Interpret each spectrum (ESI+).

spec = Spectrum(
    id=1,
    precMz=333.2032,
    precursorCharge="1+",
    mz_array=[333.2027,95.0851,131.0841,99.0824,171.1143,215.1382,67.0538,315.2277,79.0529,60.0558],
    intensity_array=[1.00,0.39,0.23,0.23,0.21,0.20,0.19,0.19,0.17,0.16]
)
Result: Fragments with one fitting formula: 95.0851 C7H11+, 67.0538 C5H7+. No confident formula. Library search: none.

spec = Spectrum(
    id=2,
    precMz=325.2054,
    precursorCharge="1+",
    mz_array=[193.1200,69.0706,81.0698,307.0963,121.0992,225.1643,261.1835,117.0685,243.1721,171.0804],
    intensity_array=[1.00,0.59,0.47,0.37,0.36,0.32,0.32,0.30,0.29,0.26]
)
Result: Fragments with one fitting formula: 81.0698 C6H9+. No confident formula. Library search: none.

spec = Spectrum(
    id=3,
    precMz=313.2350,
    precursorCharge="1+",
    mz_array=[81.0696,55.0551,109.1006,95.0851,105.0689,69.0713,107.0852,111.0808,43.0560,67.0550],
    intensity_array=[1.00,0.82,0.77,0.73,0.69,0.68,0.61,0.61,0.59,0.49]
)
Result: Fragments with one fitting formula: 109.1006 C8H13+, 107.0852 C8H11+, 95.0851 C7H11+, 81.0696 C6H9+. No confident formula. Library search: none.

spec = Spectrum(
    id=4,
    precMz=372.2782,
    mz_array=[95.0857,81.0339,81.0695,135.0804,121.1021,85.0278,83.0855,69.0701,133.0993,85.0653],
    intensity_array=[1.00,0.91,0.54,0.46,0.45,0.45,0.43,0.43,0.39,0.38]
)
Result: Fragments with one fitting formula: 135.0804 C9H11O+, 95.0857 C7H11+, 83.0855 C6H11+, 81.0695 C6H9+, 81.0339 C5H5O+, 69.0701 C5H9+. No confident formula. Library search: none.

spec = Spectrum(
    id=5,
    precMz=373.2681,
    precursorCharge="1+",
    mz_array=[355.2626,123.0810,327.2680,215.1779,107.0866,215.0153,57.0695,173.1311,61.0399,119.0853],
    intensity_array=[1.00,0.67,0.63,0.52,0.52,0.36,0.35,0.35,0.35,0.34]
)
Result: Fragments with one fitting formula: 119.0853 C9H11+, 57.0695 C4H9+. No confident formula. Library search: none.

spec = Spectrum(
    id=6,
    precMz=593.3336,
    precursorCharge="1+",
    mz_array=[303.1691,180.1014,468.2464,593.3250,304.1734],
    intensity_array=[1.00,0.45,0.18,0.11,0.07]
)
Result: [M+H]+ of C33H44N4O6, probably Urobilinogen, CCC1=C(C)C(Cc2[nH]c(Cc3[nH]c(CC4NC(=O)C(C)=C4CC)c(C)c3CCC(=O)O)c(CCC(=O)O)c2C)NC1=O. Class: Tetrapyrroles and derivatives. Estimated probability 0.70.
Ranked candidates for C33H44N4O6 [M+H]+: Urobilinogen, CCC1=C(C)C(Cc2[nH]c(Cc3[nH]c(CC4NC(=O)C(C)=C4CC)c(C)c3CCC(=O)O)c(CCC(=O)O)c2C)NC1=O: 0.70 | CCC1=C(C)C(Cc2[nH]c(Cc3[nH]c(CC4NC(=O)C(CC)=C4C)c(C)c3CCC(=O)O)c(CCC(=O)O)c2C)NC1=O: 0.06 | not listed: 0.24
Peak assignments: 180.1014 C10H14NO2+ | 303.1691 C17H23N2O3+

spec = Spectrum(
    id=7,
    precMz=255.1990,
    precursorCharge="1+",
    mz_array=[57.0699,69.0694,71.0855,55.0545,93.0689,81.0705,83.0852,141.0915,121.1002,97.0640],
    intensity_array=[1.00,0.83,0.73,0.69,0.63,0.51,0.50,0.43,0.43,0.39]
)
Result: Fragments with one fitting formula: 55.0545 C4H7+. No confident formula. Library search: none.

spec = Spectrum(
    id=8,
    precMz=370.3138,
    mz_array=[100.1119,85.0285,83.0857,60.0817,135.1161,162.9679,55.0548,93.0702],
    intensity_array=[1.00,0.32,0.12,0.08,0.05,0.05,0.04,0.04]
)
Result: Fragments with one fitting formula: 135.1161 C10H15+, 100.1119 C6H14N+, 85.0285 C4H5O2+, 83.0857 C6H11+. Often a marker: 85.0285 (the acylcarnitine marker); isomers are possible. No confident formula. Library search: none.

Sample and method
Source: Homo sapiens
Acquired on: 6545 Q-TOF LC/MS
Dataset: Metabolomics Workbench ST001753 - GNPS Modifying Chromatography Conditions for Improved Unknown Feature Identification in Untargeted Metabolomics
Tags: GNPS
